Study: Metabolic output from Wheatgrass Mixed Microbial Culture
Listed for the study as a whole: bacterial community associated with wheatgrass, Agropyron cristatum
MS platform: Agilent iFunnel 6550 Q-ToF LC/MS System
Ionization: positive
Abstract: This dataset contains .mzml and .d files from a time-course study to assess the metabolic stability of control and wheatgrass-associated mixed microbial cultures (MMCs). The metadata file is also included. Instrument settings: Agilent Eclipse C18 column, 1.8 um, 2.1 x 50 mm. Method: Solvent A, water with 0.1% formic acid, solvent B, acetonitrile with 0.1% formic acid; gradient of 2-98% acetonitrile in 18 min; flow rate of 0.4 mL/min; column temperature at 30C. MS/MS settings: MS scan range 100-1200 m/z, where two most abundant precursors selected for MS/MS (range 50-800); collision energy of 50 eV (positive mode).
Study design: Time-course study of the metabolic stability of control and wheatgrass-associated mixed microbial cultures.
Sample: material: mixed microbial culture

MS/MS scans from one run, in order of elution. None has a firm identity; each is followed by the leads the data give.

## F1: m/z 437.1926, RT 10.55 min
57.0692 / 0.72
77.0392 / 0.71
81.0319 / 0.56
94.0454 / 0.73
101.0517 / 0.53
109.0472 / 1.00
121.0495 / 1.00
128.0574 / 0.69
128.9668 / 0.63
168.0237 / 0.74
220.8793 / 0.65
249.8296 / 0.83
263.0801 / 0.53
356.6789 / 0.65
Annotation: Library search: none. No formula scored well. Low-mass fragments fit 121.0495 C4H9O4+, 77.0392 C6H5+, 57.0692 C4H9+.

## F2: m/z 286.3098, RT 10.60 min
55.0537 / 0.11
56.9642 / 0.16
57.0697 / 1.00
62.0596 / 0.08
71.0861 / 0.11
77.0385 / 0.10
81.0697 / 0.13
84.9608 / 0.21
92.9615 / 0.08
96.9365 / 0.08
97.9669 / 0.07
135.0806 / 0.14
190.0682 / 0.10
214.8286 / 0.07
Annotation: Ion formula C18H40NO+; adduct and structure open. This scan alone may not settle the call.
Peaks: 55.0537: C4H7+; 57.0697: C4H9+; 62.0596: C2H8NO+; 71.0861: C5H11+; 81.0697: C6H9+

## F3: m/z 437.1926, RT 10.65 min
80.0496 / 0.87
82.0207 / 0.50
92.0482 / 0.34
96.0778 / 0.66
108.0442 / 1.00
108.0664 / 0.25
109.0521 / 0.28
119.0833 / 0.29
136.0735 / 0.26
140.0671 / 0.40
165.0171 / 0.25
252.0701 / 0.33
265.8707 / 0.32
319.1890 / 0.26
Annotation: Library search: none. No formula scored well. Low-mass fragments fit 108.0442 C6H6NO+, 80.0496 C5H6N+.

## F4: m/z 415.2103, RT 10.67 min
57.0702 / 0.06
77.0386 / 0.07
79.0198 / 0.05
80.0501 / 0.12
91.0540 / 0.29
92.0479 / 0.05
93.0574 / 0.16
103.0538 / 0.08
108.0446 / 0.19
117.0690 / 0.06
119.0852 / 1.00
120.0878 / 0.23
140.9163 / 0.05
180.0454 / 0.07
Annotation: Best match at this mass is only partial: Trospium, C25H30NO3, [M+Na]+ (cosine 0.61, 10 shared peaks). No formula scored well. Low-mass fragments fit 119.0852 C9H11+, 117.0690 C9H9+, 108.0446 C6H6NO+, 103.0538 C8H7+, 91.0540 C7H7+, 80.0501 C5H6N+, 77.0386 C6H5+, 57.0702 C4H9+. Commonly read as 91.0540 (benzyl or tropylium), though other structures fit.

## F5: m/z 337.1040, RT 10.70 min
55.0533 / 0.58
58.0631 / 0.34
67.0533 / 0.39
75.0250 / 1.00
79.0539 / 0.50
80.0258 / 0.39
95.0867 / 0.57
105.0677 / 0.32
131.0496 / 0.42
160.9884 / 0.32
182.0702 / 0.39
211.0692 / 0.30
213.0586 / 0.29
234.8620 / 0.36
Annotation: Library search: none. No formula scored well. Low-mass fragments fit 79.0539 C6H7+, 67.0533 C5H7+.

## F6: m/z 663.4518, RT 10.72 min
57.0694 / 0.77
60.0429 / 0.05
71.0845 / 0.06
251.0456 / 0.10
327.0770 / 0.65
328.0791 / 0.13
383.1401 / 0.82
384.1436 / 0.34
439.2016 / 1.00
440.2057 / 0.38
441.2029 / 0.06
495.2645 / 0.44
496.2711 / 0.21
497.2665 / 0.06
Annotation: [M+H]+ of C42H63O4P; probably Tris(2,4-di-tert-butylphenyl)phosphate, CC(C)(C)c1ccc(OP(=O)(Oc2ccc(C(C)(C)C)cc2C(C)(C)C)Oc2ccc(C(C)(C)C)cc2C(C)(C)C)c(C(C)(C)C)c1 or a near isomer. Class: Organic phosphoric acids and derivatives.
Peaks: 57.0694: C4H9+; 71.0845: C5H11+; 251.0456: C12H12O4P+; 327.0770: C18H16O4P+; 383.1401: C22H24O4P+; 439.2016: C26H32O4P+; 495.2645: C30H40O4P+ (C12H24 lost); 496.2711: C30H41O4P+•
Ranked candidates for C42H63O4P [M+H]+: Tris(2,4-di-tert-butylphenyl)phosphate, CC(C)(C)c1ccc(OP(=O)(Oc2ccc(C(C)(C)C)cc2C(C)(C)C)Oc2ccc(C(C)(C)C)cc2C(C)(C)C)c(C(C)(C)C)c1 (39%); tris(3,5-ditert-butylphenyl) phosphate, CC(C)(C)c1cc(OP(=O)(Oc2cc(C(C)(C)C)cc(C(C)(C)C)c2)Oc2cc(C(C)(C)C)cc(C(C)(C)C)c2)cc(C(C)(C)C)c1 (3%); none of these (58%)

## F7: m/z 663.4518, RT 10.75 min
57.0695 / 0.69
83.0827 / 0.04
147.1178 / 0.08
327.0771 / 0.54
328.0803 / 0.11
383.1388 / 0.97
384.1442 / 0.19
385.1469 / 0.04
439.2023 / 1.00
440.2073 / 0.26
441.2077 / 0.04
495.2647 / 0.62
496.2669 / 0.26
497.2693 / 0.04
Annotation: [M+H]+ of C42H63O4P; probably Tris(2,4-di-tert-butylphenyl)phosphate, CC(C)(C)c1ccc(OP(=O)(Oc2ccc(C(C)(C)C)cc2C(C)(C)C)Oc2ccc(C(C)(C)C)cc2C(C)(C)C)c(C(C)(C)C)c1 or a near isomer.
Peaks: 57.0695: C4H9+; 327.0771: C18H16O4P+; 383.1388: C22H24O4P+; 439.2023: C26H32O4P+; 495.2647: C30H40O4P+ (C12H24 lost)
Ranked candidates for C42H63O4P [M+H]+: Tris(2,4-di-tert-butylphenyl)phosphate, CC(C)(C)c1ccc(OP(=O)(Oc2ccc(C(C)(C)C)cc2C(C)(C)C)Oc2ccc(C(C)(C)C)cc2C(C)(C)C)c(C(C)(C)C)c1 (40%); tris(3,5-ditert-butylphenyl) phosphate, CC(C)(C)c1cc(OP(=O)(Oc2cc(C(C)(C)C)cc(C(C)(C)C)c2)Oc2cc(C(C)(C)C)cc(C(C)(C)C)c2)cc(C(C)(C)C)c1 (3%); none of these (57%)

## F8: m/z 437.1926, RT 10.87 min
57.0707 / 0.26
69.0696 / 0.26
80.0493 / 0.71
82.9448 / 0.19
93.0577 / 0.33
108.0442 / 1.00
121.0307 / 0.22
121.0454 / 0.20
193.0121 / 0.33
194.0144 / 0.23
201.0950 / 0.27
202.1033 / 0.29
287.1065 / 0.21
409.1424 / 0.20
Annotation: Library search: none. No formula scored well. Low-mass fragments fit 108.0442 C6H6NO+, 80.0493 C5H6N+, 69.0696 C5H9+.

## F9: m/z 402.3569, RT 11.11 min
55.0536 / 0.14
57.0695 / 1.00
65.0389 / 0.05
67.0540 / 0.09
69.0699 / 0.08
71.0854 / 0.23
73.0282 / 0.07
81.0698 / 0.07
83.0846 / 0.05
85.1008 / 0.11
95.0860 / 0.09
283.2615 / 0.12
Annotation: Best ion formula, uncertain: C23H48NO4+.
Peaks: 55.0536: C4H7+; 57.0695: C4H9+; 65.0389: C5H5+; 67.0540: C5H7+; 69.0699: C5H9+; 71.0854: C5H11+; 73.0282: C3H5O2+; 81.0698: C6H9+; 83.0846: C6H11+; 85.1008: C6H13+; 95.0860: C7H11+; 283.2615: C18H35O2+ (C5H13NO2 lost)

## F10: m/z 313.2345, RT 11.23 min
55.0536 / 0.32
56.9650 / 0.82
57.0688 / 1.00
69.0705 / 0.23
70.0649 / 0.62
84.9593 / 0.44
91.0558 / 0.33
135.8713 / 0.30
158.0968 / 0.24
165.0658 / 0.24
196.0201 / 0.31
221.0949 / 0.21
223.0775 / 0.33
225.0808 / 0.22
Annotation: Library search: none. No formula scored well. Low-mass fragments fit 70.0649 C4H8N+, 69.0705 C5H9+, 55.0536 C4H7+. Commonly read as 70.0649 (proline immonium), though other structures fit.

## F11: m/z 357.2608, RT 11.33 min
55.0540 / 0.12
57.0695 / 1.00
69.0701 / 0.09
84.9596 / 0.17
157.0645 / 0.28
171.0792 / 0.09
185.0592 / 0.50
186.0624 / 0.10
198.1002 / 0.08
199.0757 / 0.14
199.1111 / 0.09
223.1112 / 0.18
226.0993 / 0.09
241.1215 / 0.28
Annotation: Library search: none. No formula scored well. Low-mass fragments fit 69.0701 C5H9+, 57.0695 C4H9+, 55.0540 C4H7+.

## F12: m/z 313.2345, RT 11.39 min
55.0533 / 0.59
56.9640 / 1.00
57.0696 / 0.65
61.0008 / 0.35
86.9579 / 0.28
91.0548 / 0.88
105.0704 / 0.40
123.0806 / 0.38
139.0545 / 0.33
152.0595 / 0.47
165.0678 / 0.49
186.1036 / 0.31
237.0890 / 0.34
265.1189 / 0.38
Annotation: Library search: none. No formula scored well. Low-mass fragments fit 105.0704 C8H9+, 91.0548 C7H7+, 57.0696 C4H9+. Commonly read as 91.0548 (benzyl or tropylium), though other structures fit.

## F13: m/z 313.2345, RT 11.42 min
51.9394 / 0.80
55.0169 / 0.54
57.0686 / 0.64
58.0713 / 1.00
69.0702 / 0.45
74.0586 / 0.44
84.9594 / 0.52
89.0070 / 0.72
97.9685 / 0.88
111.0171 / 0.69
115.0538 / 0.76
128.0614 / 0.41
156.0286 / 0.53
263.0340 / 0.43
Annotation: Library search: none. No formula scored well. Low-mass fragments fit 69.0702 C5H9+.

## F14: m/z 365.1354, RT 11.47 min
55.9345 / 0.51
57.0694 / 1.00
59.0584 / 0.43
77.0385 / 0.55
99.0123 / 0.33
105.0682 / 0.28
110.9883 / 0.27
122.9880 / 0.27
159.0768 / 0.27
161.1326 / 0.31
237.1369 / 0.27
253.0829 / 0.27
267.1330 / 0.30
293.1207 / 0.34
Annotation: Best ion formula, uncertain: C20H22NaO5+. Much of the strong signal is not assigned to this ion.

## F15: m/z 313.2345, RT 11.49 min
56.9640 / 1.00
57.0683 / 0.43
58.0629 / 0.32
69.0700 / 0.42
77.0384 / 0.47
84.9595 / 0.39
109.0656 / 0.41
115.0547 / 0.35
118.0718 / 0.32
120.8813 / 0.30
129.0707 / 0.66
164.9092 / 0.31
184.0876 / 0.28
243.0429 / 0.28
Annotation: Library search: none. No formula scored well. Low-mass fragments fit 77.0384 C6H5+, 69.0700 C5H9+.

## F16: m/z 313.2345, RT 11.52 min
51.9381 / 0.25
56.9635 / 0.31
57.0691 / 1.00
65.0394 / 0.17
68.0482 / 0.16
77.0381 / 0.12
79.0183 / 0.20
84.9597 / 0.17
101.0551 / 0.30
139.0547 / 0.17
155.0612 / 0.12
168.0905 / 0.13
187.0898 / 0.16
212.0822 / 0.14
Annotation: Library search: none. No formula scored well. Low-mass fragments fit 79.0183 C5H3O+, 77.0381 C6H5+, 57.0691 C4H9+.

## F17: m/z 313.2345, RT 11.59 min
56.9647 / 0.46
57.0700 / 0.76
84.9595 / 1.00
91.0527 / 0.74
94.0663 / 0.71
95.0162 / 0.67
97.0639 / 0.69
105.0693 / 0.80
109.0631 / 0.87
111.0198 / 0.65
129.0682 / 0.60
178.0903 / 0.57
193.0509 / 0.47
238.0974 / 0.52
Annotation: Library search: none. No formula scored well. Low-mass fragments fit 105.0693 C8H9+, 57.0700 C4H9+.

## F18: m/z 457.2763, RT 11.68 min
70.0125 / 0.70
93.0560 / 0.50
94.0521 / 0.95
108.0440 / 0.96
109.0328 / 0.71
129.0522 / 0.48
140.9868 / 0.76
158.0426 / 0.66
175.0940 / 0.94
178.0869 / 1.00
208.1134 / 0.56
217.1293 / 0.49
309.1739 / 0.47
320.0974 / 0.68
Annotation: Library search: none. No formula scored well.

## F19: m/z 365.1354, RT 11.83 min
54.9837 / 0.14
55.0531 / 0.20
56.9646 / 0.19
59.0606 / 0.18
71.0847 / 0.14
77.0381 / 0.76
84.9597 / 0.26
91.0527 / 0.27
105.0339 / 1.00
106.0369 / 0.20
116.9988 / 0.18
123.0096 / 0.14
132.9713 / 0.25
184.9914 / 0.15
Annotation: Best ion formula, uncertain: C20H22NaO5+. This scan alone may not settle the call.
Peaks: 55.0531: C4H7+; 71.0847: C5H11+; 77.0381: C6H5+; 105.0339: C7H5O+

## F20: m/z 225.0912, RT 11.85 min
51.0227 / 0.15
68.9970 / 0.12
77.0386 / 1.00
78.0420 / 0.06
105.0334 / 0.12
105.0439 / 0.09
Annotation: [M+H]+ of C15H12O2; best candidate, uncertain: Dibenzoylmethane, O=C(CC(=O)c1ccccc1)c1ccccc1.
Peaks: 51.0227: C4H3+ (C11H10O2 lost); 68.9970: C3HO2+ (C12H12 lost); 77.0386: C6H5+ (C9H8O2 lost); 105.0334: C7H5O+ (C8H8O lost)
Ranked candidates for C15H12O2 [M+H]+: Dibenzoylmethane, O=C(CC(=O)c1ccccc1)c1ccccc1 (53%); none of these (47%)

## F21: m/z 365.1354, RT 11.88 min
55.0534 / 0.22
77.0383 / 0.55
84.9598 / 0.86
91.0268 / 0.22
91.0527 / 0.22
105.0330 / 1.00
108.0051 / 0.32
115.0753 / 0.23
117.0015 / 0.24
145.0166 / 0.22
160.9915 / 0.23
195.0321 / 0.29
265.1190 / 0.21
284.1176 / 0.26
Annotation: Best ion formula, uncertain: C20H22NaO5+.

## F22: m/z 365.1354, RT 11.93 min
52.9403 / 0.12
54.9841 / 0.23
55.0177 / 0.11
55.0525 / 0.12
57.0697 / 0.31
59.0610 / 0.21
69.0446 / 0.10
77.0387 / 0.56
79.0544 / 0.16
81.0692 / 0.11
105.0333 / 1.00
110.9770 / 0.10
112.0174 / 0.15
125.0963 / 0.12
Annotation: Best ion formula, uncertain: C20H22NaO5+. This scan alone may not settle the call.
Peaks: 55.0177: C3H3O+; 57.0697: C4H9+; 77.0387: C6H5+; 79.0544: C6H7+; 81.0692: C6H9+; 105.0333: C7H5O+; 125.0963: C8H13O+

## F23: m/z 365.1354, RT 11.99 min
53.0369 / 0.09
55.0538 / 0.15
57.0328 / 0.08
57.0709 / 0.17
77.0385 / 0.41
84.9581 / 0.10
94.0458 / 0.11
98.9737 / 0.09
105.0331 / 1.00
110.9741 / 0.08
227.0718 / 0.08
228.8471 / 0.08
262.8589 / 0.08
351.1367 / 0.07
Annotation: Best ion formula, uncertain: C20H22NaO5+.
Peaks: 55.0538: C4H7+; 57.0328: C3H5O+; 77.0385: C6H5+; 105.0331: C7H5O+

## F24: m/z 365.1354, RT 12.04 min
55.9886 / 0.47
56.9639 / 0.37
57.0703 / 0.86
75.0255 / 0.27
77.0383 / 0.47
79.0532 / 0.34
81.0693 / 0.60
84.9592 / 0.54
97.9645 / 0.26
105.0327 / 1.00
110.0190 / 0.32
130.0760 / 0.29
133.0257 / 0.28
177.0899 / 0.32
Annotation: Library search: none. No formula scored well. Low-mass fragments fit 81.0693 C6H9+, 77.0383 C6H5+, 57.0703 C4H9+.

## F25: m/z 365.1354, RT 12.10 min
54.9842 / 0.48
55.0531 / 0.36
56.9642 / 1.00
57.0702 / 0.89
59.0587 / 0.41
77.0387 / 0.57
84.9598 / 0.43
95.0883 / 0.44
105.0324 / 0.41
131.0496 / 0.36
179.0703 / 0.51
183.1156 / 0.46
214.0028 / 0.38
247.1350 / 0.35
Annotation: Best ion formula, uncertain: C20H22NaO5+.

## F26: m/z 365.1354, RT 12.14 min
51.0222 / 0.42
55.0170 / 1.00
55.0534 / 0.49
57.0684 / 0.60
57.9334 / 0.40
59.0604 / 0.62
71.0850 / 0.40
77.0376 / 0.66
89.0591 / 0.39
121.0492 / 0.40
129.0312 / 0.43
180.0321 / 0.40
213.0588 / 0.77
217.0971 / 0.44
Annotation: Best ion formula, uncertain: C20H22NaO5+.

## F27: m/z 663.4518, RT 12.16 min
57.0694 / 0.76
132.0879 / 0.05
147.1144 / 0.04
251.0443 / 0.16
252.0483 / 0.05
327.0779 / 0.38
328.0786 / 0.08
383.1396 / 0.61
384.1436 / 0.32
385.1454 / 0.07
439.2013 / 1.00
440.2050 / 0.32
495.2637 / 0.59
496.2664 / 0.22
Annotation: [M+H]+ of C42H63O4P; probably Tris(2,4-di-tert-butylphenyl)phosphate, CC(C)(C)c1ccc(OP(=O)(Oc2ccc(C(C)(C)C)cc2C(C)(C)C)Oc2ccc(C(C)(C)C)cc2C(C)(C)C)c(C(C)(C)C)c1 or a near isomer.
Peaks: 57.0694: C4H9+; 327.0779: C18H16O4P+; 383.1396: C22H24O4P+; 439.2013: C26H32O4P+; 495.2637: C30H40O4P+ (C12H24 lost)
Ranked candidates for C42H63O4P [M+H]+: Tris(2,4-di-tert-butylphenyl)phosphate, CC(C)(C)c1ccc(OP(=O)(Oc2ccc(C(C)(C)C)cc2C(C)(C)C)Oc2ccc(C(C)(C)C)cc2C(C)(C)C)c(C(C)(C)C)c1 (39%); tris(3,5-ditert-butylphenyl) phosphate, CC(C)(C)c1cc(OP(=O)(Oc2cc(C(C)(C)C)cc(C(C)(C)C)c2)Oc2cc(C(C)(C)C)cc(C(C)(C)C)c2)cc(C(C)(C)C)c1 (3%); none of these (58%)

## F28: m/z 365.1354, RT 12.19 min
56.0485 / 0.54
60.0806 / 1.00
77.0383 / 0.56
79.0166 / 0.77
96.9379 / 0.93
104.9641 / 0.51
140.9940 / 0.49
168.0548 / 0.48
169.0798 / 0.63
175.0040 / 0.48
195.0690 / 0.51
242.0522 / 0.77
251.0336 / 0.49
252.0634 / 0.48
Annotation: Best ion formula, uncertain: C20H22NaO5+. This scan alone may not settle the call. Much of the strong signal is not assigned to this ion.

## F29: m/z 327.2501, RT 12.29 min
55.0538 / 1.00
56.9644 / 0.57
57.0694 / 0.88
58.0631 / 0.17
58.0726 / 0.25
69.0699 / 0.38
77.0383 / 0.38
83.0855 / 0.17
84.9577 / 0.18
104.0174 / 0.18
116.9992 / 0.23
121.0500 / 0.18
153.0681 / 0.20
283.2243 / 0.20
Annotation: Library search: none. No formula scored well. Low-mass fragments fit 83.0855 C6H11+, 77.0383 C6H5+, 69.0699 C5H9+, 57.0694 C4H9+, 55.0538 C4H7+.
